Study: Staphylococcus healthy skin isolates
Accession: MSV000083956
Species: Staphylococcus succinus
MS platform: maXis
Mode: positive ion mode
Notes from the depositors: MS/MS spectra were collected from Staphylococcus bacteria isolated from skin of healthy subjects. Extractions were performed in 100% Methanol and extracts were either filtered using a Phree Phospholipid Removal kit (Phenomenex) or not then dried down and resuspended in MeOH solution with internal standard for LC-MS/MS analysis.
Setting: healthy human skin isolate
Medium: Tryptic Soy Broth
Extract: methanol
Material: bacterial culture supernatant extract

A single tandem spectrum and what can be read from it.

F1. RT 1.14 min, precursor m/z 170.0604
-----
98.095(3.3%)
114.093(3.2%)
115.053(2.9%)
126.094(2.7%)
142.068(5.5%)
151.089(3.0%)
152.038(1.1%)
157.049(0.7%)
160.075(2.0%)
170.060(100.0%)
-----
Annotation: Best ion formula, uncertain: C11H8NO+.
